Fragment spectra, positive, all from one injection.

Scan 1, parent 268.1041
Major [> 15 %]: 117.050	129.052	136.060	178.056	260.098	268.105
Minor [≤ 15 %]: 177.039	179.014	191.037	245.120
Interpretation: Ion C10H14N5O4+, likely [M+H]+ of C10H13N5O4; structure open. Retention 0.5 min.

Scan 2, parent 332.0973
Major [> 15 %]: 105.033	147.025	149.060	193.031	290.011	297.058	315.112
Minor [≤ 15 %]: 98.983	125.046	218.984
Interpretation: Ion C13H18NO9+, likely [M+NH4]+ of C13H14O9; structure open. A better scan would help confirm this. Estimated probability 0.93. Retention 0.5 min.
Ranked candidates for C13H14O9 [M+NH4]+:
  2-benzoyloxy-3,4,5-trihydroxyhexanedioic acid, O=C(OC(C(=O)O)C(O)C(O)C(O)C(=O)O)c1ccccc1 (0.45)
  O=C(OC(C(O)C(=O)O)C(O)C(O)C(=O)O)c1ccccc1 (in silico) (0.04)
  other (0.51)
Peak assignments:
  297.058 C13H13O8+ loss of H2O + NH3
  149.060 C9H9O2+
  105.033 C7H5O+

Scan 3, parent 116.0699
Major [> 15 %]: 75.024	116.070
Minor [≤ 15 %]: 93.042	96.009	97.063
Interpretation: Best ion formula, uncertain: C5H10NO2+. Possibly formed in the source. Retention 0.5 min.

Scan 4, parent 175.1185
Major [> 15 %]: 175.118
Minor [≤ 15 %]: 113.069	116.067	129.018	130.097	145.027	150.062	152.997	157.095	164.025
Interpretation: Ion formula C6H15N4O2+; adduct and structure open. A better scan would help confirm this. Retention 0.5 min.

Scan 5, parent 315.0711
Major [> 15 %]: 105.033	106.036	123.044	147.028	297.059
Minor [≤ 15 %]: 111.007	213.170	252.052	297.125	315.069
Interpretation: Best ion formula, uncertain: C14H11N4O5+. A better scan would help confirm this. Estimated probability 0.73. Retention 1.0 min.
Peak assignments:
  315.069 C14H11N4O5+ precursor
  297.059 C14H9N4O4+ loss of H2O
  123.044 C7H7O2+
  111.007 C5H3O3+
  105.033 C7H5O+

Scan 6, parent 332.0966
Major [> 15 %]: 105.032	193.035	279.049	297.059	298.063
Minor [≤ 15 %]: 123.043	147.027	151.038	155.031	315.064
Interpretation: Ion C13H18NO9+, likely [M+NH4]+ of C13H14O9; structure open. A better scan would help confirm this. Estimated probability 0.93. Retention 1.1 min.
Ranked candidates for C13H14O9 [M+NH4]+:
  2-benzoyloxy-3,4,5-trihydroxyhexanedioic acid, O=C(OC(C(=O)O)C(O)C(O)C(O)C(=O)O)c1ccccc1 (0.45)
  O=C(OC(C(O)C(=O)O)C(O)C(O)C(=O)O)c1ccccc1 (in silico) (0.04)
  other (0.51)
Peak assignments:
  297.059 C13H13O8+ loss of H2O + NH3
  279.049 C13H11O7+ loss of 2 H2O + NH3
  193.035 C6H9O7+
  151.038 C8H7O3+
  147.027 C5H7O5+
  123.043 C7H7O2+
  105.032 C7H5O+

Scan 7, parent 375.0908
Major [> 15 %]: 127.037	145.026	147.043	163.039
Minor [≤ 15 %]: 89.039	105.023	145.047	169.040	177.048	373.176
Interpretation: Ion formula C15H19O11+; adduct and structure open. A better scan would help confirm this. Some main peaks are unassigned, so the spectrum may be mixed. Retention 1.1 min.

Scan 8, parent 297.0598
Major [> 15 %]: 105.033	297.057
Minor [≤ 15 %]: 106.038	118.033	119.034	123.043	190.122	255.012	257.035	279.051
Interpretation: Ion C13H13O8+, likely [M+H]+ of C13H12O8; structure open. A better scan would help confirm this. Estimated probability 0.72. Retention 1.2 min.
Ranked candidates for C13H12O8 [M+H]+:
  2-(2-benzoyloxy-2-oxoethyl)-2-hydroxybutanedioic acid, O=C(O)CC(O)(CC(=O)OC(=O)c1ccccc1)C(=O)O (0.08)
  2-benzoyloxypropane-1,2,3-tricarboxylic acid, O=C(O)CC(CC(=O)O)(OC(=O)c1ccccc1)C(=O)O (0.05)
  other (0.87)
Peak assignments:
  297.057 C13H13O8+ precursor
  279.051 C13H11O7+ loss of H2O
  255.012 C10H7O8+ loss of C3H6
  123.043 C7H7O2+
  119.034 C4H7O4+
  105.033 C7H5O+

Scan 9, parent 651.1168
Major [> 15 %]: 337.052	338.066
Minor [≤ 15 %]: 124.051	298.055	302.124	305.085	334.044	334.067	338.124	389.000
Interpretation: Best ion formula, uncertain: C26H28NaO18+. A better scan would help confirm this. Estimated probability 0.75. Retention 1.2 min.
Peak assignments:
  389.000 C13H9O14+

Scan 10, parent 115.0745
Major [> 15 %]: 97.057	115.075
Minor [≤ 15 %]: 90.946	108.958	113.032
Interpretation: Best ion formula, uncertain: C6H11O2+. A better scan would help confirm this. Retention 1.3 min.

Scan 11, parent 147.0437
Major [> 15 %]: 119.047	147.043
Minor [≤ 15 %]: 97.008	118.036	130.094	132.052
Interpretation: Ion formula C9H7O2+; adduct and structure open. Retention 1.3 min.

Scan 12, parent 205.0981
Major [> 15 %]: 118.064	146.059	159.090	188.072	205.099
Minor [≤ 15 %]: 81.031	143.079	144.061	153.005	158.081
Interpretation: [M+H]+ of C11H12N2O2; a weak lead is Tryptophan, NC(Cc1c[nH]c2ccccc12)C(=O)O or something close to it. Estimated probability 0.65. Retention 1.3 min.
Ranked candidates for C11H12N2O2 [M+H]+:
  Tryptophan, NC(Cc1c[nH]c2ccccc12)C(=O)O (0.34)
  2-(1H-indol-3-ylmethylamino)acetic acid, O=C(O)CNCc1c[nH]c2ccccc12 (0.13)
  other (0.53)
Peak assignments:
  205.099 C11H13N2O2+ precursor
  188.072 C11H10NO2+ loss of NH3
  159.090 C10H11N2+ loss of CH2O2
  146.059 C9H8NO+ loss of C2H5NO
  118.064 C8H8N+ loss of C3H5NO2

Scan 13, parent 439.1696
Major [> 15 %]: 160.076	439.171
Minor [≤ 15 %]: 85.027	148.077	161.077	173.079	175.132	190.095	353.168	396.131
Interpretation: Ion C20H27N2O9+, likely [M+H]+ of C20H26N2O9; structure open. A better scan would help confirm this. Estimated probability 0.93. Retention 1.3 min.
Ranked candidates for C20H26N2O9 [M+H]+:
  CNCCc1c[nH]c2ccc(OC3OC(COC(=O)CC(=O)O)C(O)C(O)C3O)cc12 (in silico) (0.16)
  other (0.84)
Peak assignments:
  439.171 C20H27N2O9+ precursor
  396.131 C18H22NO9+ loss of C2H5N
  353.168 C17H25N2O6+ loss of C3H2O3
  175.132 C9H19O3+
  173.079 C8H13O4+
  160.076 C10H10NO+
  85.027 C4H5O2+

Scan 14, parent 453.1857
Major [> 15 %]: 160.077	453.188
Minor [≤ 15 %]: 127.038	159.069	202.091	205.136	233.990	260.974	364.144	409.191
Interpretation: Ion formula C21H29N2O9+; adduct and structure open. A better scan would help confirm this. Retention 1.3 min.

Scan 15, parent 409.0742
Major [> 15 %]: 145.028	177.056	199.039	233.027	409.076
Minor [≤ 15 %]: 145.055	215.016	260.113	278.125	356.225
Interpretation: Best ion formula, uncertain: C16H18NaO11+. Likely class: Organooxygen compounds. Estimated probability 0.79. Retention 1.5 min.
Ranked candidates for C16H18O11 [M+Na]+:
  O-Feruloylgalactaric acid, COc1cc(C=CC(=O)OC(C(=O)O)C(O)C(O)C(O)C(=O)O)ccc1O (0.18)
  other (0.82)
Peak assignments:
  409.076 C16H18NaO11+ precursor
  199.039 C12H7O3+
  145.028 C9H5O2+

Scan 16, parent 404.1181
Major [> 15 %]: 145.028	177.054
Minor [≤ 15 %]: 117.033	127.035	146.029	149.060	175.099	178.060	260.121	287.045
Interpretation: Likely O-Feruloylgalactaric acid, COc1cc(C=CC(=O)OC(C(=O)O)C(O)C(O)C(O)C(=O)O)ccc1O (C16H18O11, [M+NH4]+). Estimated probability 0.79. Retention 1.5 min.
Ranked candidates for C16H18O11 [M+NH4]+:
  O-Feruloylgalactaric acid, COc1cc(C=CC(=O)OC(C(=O)O)C(O)C(O)C(O)C(=O)O)ccc1O (0.79)
  other (0.21)
Peak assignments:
  177.054 C10H9O3+ feruloyl acylium
  145.028 C9H5O2+

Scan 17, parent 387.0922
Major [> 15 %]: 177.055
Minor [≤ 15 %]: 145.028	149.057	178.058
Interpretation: [M+H]+ of C16H18O11; best candidate, uncertain: O-Feruloylgalactaric acid, COc1cc(C=CC(=O)OC(C(=O)O)C(O)C(O)C(O)C(=O)O)ccc1O. Estimated probability 0.50. Retention 1.5 min.
Ranked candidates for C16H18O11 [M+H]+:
  O-Feruloylgalactaric acid, COc1cc(C=CC(=O)OC(C(=O)O)C(O)C(O)C(O)C(=O)O)ccc1O (0.50)
  other (0.50)
Peak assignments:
  177.055 C10H9O3+
  145.028 C9H5O2+

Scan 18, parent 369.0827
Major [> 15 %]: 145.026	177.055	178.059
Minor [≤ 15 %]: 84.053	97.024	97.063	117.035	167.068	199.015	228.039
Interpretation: Ion C16H17O10+, likely [M+H]+ of C16H16O10; structure open. A better scan would help confirm this. Estimated probability 0.71. Retention 1.5 min.
Peak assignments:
  177.055 C10H9O3+
  167.068 C9H11O3+
  97.063 C6H9O+

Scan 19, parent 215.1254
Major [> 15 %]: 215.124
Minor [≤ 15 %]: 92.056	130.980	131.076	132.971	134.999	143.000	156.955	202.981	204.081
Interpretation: Ion formula C9H20NaO4+; adduct and structure open. Another ion of the same compound would help confirm this. Retention 1.6 min.

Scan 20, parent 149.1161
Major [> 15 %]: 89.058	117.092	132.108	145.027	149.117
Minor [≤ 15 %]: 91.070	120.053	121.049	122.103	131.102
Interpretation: Ion formula C7H17O3+; adduct and structure open. A better scan would help confirm this. Retention 1.6 min.

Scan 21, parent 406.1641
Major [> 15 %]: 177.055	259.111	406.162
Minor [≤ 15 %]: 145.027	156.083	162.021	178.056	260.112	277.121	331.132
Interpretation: Best ion formula, uncertain: C24H24NO5+. A better scan would help confirm this. Estimated probability 0.82. Retention 1.6 min.
Peak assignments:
  406.162 C24H24NO5+ precursor
  331.132 C22H19O3+ loss of C2H5NO2
  277.121 C19H17O2+
  259.111 C19H15O+
  177.055 C10H9O3+
  145.027 C9H5O2+

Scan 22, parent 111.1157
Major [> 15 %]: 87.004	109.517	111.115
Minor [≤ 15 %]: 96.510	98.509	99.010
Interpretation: Best ion formula, uncertain: C8H15+. A better scan would help confirm this. Retention 1.7 min.

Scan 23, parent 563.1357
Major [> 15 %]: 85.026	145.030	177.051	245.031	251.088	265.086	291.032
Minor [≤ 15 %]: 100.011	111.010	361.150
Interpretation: Best ion formula, uncertain: C26H27O14+. A better scan would help confirm this. Retention 1.8 min.

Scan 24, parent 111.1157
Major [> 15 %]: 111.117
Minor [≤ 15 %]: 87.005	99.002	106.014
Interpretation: Best ion formula, uncertain: C8H15+. A better scan would help confirm this. Retention 1.8 min.

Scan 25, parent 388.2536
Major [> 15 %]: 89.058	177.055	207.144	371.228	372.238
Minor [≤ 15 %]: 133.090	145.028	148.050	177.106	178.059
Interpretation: Likely Octaethylene glycol, OCCOCCOCCOCCOCCOCCOCCOCCO (C16H34O9, [M+NH4]+). Likely class: Organooxygen compounds. A better scan would help confirm this. Estimated probability 0.85. Retention 1.8 min.
Ranked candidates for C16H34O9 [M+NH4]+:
  Octaethylene glycol, OCCOCCOCCOCCOCCOCCOCCOCCO (0.85)
  other (0.15)
Peak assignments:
  371.228 C16H35O9+ loss of NH3
  177.055 C10H9O3+
  145.028 C9H5O2+
  89.058 C4H9O2+

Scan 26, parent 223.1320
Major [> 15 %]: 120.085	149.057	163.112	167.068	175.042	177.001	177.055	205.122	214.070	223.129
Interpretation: Neutral losses: C4H8 to 167.068, C2H4O2 to 163.112. No formula scored well. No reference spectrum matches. Retention 1.8 min.

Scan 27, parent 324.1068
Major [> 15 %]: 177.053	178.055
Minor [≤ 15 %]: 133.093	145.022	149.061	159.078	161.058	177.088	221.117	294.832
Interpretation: Ion formula C15H18NO7+; adduct and structure open. A better scan would help confirm this. Estimated probability 0.97. Retention 1.9 min.
Peak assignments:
  221.117 C13H17O3+
  177.053 C10H9O3+
  161.058 C10H9O2+
  149.061 C9H9O2+

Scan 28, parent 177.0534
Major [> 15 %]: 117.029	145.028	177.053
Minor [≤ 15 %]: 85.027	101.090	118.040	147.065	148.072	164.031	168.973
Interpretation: Best ion formula, uncertain: C10H9O3+. Estimated probability 0.63. Retention 1.9 min.
Peak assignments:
  177.053 C10H9O3+ precursor
  145.028 C9H5O2+ loss of CH4O
  85.027 C4H5O2+ loss of C6H4O

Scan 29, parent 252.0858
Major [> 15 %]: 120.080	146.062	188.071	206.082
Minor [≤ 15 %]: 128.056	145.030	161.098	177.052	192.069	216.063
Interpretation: [M+H]+ of C12H13NO5; best candidate, uncertain: n-carboxyacetyl-d-phenylalanine, O=C(O)CC(=O)NC(Cc1ccccc1)C(=O)O. A better scan would help confirm this. Estimated probability 0.58. Retention 2.0 min.
Ranked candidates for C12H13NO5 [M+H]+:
  n-carboxyacetyl-d-phenylalanine, O=C(O)CC(=O)NC(Cc1ccccc1)C(=O)O (0.58)
  other (0.42)
Peak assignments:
  206.082 C11H12NO3+ loss of CH2O2
  188.071 C11H10NO2+ loss of CH2O2 + H2O
  120.080 C8H10N+

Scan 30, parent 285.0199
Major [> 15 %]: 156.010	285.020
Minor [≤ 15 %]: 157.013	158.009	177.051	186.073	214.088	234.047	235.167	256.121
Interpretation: [M+H]+ of C10H9ClN4O2S; best candidate, uncertain: Sulfachloropyridazine, Nc1ccc(S(=O)(=O)Nc2ccc(Cl)nn2)cc1. Likely class: Benzene and substituted derivatives. Estimated probability 0.57. Retention 2.0 min.
Ranked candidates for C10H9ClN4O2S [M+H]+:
  Sulfachloropyridazine, Nc1ccc(S(=O)(=O)Nc2ccc(Cl)nn2)cc1 (0.57)
  Sulfaclozine, Nc1ccc(S(=O)(=O)Nc2cncc(Cl)n2)cc1 (0.29)
  other (0.14)
Peak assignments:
  285.020 C10H10ClN4O2S+ precursor
  156.010 C6H6NO2S+

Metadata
Organism or sample type: Citrus sinensis
Acquired on: maXis 4G
Material: leaf
Extract: ethanol (100%)
Study: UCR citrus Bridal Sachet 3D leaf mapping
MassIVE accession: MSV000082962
